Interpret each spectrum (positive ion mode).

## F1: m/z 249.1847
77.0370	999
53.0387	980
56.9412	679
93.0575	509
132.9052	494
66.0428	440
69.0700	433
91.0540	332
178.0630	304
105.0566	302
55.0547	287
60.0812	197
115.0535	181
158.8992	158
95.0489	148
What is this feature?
The ion is C16H25O2+. This scan alone may not settle the call. Some main peaks are unassigned, so the spectrum may be mixed. It comes off at 109 s.

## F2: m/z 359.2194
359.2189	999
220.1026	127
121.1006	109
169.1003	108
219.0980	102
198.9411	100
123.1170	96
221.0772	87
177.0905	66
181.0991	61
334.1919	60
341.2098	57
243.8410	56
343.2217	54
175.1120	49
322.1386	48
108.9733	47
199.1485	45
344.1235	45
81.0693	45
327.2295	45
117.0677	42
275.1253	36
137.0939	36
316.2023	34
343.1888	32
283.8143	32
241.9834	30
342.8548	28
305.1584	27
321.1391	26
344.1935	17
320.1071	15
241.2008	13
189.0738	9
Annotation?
C20H32NaO4+; most likely C20H32O4 as [M+Na]+. No structure assigned. (p = 0.73). It comes off at 109 s.
Chance of each structure for C20H32O4 [M+Na]+: PGB1, CCCCCC(O)C=CC1=C(CCCCCCC(=O)O)C(=O)CC1, p=32%; none of these, p=68%
Peaks: 81.0693 = C6H9+; 121.1006 = C9H13+; 123.1170 = C9H15+; 137.0939 = C7H14NaO+; 169.1003 = C13H13+; 175.1120 = C12H15O+; 177.0905 = C11H13O2+; 199.1485 = C15H19+; 219.0980 = C11H16NaO3+; 221.0772 = C10H14NaO4+; 275.1253 = C14H20NaO4+ (loss of C6H12); 341.2098 = C20H30NaO3+ (loss of H2O); 343.1888 = C19H28NaO4+ (loss of CH4); 359.2189 = C20H32NaO4+ precursor

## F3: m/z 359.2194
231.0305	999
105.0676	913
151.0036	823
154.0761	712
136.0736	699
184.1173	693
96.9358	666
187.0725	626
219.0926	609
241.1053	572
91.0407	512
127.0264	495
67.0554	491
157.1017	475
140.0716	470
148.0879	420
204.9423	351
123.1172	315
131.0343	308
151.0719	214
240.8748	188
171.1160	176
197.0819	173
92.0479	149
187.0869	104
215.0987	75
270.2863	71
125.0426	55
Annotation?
Best ion formula, uncertain: C20H32NaO4+. It comes off at 109 s.

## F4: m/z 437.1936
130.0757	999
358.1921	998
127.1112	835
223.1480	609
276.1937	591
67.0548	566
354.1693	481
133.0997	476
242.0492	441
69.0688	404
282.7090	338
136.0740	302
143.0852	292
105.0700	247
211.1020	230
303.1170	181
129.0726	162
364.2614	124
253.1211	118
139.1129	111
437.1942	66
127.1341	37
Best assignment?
Best ion formula, uncertain: C24H30NaO6+. This scan alone may not settle the call. (p = 0.86). It comes off at 109 s.
Peaks: 67.0548 = C5H7+; 105.0700 = C8H9+; 127.1112 = C8H15O+; 143.0852 = C11H11+; 223.1480 = C17H19+; 358.1921 = C23H27NaO2+•; 437.1942 = C24H30NaO6+ precursor

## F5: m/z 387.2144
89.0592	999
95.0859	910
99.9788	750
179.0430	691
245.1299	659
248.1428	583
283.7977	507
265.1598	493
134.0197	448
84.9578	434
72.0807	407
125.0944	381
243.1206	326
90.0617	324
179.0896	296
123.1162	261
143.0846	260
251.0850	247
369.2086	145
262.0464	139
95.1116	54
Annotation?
Best ion formula, uncertain: C21H32NaO5+. Another ion of the same compound would help confirm this. It comes off at 110 s.

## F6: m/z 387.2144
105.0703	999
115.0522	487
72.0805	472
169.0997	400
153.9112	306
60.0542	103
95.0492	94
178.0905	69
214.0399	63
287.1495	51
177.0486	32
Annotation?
Best ion formula, uncertain: C21H32NaO5+. Another ion of the same compound would help confirm this. (p = 0.56). It comes off at 110 s.
Peaks: 95.0492 = C6H7O+; 105.0703 = C8H9+

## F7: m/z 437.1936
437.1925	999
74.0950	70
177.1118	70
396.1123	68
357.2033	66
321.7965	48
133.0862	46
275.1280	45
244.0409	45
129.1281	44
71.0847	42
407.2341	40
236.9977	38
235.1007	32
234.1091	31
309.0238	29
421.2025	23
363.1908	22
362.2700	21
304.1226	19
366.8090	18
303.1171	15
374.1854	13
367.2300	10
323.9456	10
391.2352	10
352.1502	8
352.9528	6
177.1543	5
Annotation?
Best ion formula, uncertain: C24H30NaO6+. This scan alone may not settle the call. It comes off at 110 s.

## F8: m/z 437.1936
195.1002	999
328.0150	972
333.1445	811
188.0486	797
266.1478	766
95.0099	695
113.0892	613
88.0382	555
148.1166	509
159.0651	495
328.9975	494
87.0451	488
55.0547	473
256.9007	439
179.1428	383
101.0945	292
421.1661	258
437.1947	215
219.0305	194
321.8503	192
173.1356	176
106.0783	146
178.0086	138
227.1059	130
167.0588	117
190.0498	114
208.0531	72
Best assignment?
Best ion formula, uncertain: C24H30NaO6+. This scan alone may not settle the call. It comes off at 110 s.

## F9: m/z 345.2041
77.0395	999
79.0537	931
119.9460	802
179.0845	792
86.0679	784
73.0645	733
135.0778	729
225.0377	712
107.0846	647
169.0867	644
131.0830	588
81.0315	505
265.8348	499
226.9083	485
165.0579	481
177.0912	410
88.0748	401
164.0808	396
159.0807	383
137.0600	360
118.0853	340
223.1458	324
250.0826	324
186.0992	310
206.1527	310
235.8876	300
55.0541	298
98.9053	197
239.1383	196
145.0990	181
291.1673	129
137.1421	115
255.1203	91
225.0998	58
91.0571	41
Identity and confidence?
Best ion formula, uncertain: C19H30NaO4+. (p = 0.62). It comes off at 111 s.
Chance of each structure for C19H30O4 [M+Na]+: Rapanone, CCCCCCCCCCCCCC1=C(O)C(=O)C=C(O)C1=O, p=24%; 8-Gingerol, CCCCCCCC(O)CC(=O)CCc1ccc(O)c(OC)c1, p=6%; none of these, p=70%
Peaks: 55.0541 = C4H7+; 73.0645 = C4H9O+; 77.0395 = C6H5+; 79.0537 = C6H7+; 81.0315 = C3H6NaO+; 107.0846 = C8H11+; 135.0778 = C7H12NaO+; 137.0600 = C8H9O2+; 159.0807 = C11H11O+; 169.0867 = C9H13O3+; 177.0912 = C11H13O2+; 179.0845 = C14H11+

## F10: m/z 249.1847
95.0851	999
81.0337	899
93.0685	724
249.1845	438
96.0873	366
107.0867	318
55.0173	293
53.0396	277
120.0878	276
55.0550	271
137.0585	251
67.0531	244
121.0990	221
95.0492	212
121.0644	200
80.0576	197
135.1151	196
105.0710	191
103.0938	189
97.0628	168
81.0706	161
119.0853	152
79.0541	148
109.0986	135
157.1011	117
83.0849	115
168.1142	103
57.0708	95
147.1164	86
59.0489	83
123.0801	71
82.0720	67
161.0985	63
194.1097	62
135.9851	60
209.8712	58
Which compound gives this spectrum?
The ion is C16H25O2+. It comes off at 111 s.

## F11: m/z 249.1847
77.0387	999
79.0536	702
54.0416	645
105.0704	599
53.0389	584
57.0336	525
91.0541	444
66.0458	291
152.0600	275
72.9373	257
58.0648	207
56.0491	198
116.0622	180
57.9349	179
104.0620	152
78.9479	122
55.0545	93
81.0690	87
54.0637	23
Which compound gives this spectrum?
C16H25O2+; most likely C16H24O2 as [M+H]+. No structure assigned. (p = 0.80). It comes off at 111 s.
Chance of each structure for C16H24O2 [M+H]+: Phenethyl octanoate, CCCCCCCC(=O)OCCc1ccccc1, p=29%; none of these, p=71%
Peaks: 53.0389 = C4H5+; 55.0545 = C4H7+; 57.0336 = C3H5O+; 77.0387 = C6H5+; 79.0536 = C6H7+; 81.0690 = C6H9+; 91.0541 = C7H7+; 104.0620 = C8H8+•; 105.0704 = C8H9+; 116.0622 = C9H8+•

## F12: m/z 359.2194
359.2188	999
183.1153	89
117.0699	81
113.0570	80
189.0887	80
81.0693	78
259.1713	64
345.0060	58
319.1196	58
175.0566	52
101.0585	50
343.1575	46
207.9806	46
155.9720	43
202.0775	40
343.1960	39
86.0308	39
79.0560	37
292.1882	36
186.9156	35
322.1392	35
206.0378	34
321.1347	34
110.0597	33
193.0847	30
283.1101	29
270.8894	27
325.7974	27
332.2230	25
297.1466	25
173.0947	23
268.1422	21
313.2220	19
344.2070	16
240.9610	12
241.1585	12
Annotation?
Best ion formula, uncertain: C20H32NaO4+. It comes off at 112 s.

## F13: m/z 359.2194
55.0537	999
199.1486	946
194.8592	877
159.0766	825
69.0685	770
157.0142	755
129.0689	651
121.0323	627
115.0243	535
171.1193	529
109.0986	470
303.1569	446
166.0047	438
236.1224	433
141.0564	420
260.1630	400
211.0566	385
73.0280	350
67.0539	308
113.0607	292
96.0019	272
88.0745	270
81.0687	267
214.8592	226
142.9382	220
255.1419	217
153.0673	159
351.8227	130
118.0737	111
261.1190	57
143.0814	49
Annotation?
Best ion formula, uncertain: C20H32NaO4+. It comes off at 112 s.

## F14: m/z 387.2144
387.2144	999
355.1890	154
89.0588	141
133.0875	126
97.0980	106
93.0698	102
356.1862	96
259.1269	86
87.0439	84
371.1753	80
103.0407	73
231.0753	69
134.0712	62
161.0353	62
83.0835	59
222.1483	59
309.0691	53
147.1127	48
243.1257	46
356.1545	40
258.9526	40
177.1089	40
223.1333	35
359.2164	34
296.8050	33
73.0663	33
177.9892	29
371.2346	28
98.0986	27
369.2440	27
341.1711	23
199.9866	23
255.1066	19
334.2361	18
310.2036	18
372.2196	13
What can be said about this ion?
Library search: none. No formula scored well. Neutral losses: CH4O to 355.1890, C2H6O to 341.1711. Small ions: 147.1127 C6H15N2O2+, 93.0698 C7H9+, 89.0588 C4H9O2+, 87.0439 C4H7O2+. It comes off at 112 s.

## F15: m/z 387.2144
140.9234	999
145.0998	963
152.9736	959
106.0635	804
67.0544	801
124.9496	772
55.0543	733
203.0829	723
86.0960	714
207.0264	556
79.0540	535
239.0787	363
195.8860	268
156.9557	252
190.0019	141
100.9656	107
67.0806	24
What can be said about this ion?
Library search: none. No formula scored well. Small ions: 86.0960 C5H12N+, 79.0540 C6H7+, 67.0544 C5H7+, 55.0543 C4H7+. It comes off at 112 s.

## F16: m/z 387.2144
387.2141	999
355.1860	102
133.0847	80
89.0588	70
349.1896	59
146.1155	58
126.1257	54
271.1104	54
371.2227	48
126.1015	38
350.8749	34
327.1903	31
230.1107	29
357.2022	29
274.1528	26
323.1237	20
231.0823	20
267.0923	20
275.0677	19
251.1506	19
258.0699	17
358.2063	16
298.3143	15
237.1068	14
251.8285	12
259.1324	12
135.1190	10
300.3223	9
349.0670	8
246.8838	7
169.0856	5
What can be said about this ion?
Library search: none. No formula scored well. Neutral losses: CH2O to 357.2022. Small ions: 89.0588 C4H9O2+. It comes off at 113 s.

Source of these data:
Organism: Tunicata
Instrument: 6545 Q-TOF LC/MS
Preparation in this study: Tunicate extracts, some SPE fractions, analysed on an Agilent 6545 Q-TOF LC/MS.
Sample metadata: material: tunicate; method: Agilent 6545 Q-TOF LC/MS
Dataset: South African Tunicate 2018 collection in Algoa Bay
